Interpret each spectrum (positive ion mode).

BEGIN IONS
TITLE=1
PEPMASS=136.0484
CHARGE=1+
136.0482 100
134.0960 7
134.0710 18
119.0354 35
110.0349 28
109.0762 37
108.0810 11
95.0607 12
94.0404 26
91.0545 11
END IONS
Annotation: Low-mass fragments fit 94.0404 C4H4N3+. RT = 5.5 min

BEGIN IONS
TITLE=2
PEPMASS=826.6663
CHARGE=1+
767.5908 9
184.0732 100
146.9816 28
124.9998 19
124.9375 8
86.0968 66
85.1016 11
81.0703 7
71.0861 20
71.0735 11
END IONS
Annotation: Ion formula probably C46H94NNaO7P+. Another ion of the same compound would help confirm this. Estimated probability 0.89. RT = 5.5 min.
Assigned peaks: 767.5908: C43H85NaO7P+; 146.9816: C2H5NaO4P+; 86.0968: C5H12N+; 85.1016: C6H13+; 81.0703: C6H9+; 71.0861: C5H11+

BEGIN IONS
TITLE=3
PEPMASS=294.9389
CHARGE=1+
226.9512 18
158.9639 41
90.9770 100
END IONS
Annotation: Reads as inorganic or metal-containing ion. Estimated probability 0.80. RT = 5.5 min

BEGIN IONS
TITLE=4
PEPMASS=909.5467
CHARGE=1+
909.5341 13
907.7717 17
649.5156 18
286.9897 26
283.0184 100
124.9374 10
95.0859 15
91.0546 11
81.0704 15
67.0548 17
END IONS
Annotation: Likely formula C47H83O13P ([M+Na]+, ion C47H83NaO13P+). Class: Glycerophospholipids. Estimated probability 0.86. RT = 5.6 min.
Assigned peaks: 283.0184: C6H13NaO9P+; 95.0859: C7H11+; 91.0546: C7H7+; 81.0704: C6H9+; 67.0548: C5H7+

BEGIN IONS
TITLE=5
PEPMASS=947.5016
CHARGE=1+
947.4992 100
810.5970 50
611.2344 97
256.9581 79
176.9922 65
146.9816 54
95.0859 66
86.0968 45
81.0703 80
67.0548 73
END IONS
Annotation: Low-mass fragments fit 95.0859 C7H11+, 86.0968 C5H12N+, 81.0703 C6H9+, 67.0548 C5H7+. RT = 5.6 min

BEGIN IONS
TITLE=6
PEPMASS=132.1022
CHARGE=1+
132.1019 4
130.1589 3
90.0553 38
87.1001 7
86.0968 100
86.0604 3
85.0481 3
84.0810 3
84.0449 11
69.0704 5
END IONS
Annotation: Tentatively Leucine, CC(C)CC(N)C(=O)O or a related isomer (C6H13NO2, [M+H]+). Estimated probability 0.65. RT = 5.6 min.
Possible structures for C6H13NO2 [M+H]+ (probability): 0.65 Leucine, CC(C)CC(N)C(=O)O; 0.05 Isoleucine, CCC(C)C(N)C(=O)O; 0.30 none of these
Assigned peaks: 132.1019: precursor; 90.0553: C3H8NO2+; 86.0968: C5H12N+; 84.0449: C4H6NO+; 69.0704: C5H9+

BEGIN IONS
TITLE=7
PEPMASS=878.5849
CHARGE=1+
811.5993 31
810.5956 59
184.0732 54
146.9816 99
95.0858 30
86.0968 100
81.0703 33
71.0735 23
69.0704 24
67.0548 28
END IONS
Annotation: Low-mass fragments fit 95.0858 C7H11+, 86.0968 C5H12N+, 81.0703 C6H9+, 69.0704 C5H9+, 67.0548 C5H7+. RT = 5.6 min

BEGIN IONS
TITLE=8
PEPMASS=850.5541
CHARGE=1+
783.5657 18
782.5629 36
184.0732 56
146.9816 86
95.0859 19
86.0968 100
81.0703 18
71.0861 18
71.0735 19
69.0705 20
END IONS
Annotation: Low-mass fragments fit 95.0859 C7H11+, 86.0968 C5H12N+, 81.0703 C6H9+, 71.0861 C5H11+, 69.0705 C5H9+. RT = 5.6 min

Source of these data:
Organism or sample type: Mus musculus
MS platform: Q Exactive Plus
Preparation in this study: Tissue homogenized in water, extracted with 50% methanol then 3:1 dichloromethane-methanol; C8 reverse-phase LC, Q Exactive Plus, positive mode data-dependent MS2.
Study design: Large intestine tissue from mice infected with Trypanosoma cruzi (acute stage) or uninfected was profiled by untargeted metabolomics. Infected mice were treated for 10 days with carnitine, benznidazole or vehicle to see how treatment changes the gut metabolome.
Treatment: benznidazole
Intestine segment position: C
Material: large intestine tissue
Health: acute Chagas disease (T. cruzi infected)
Time: 10 days of treatment
Study: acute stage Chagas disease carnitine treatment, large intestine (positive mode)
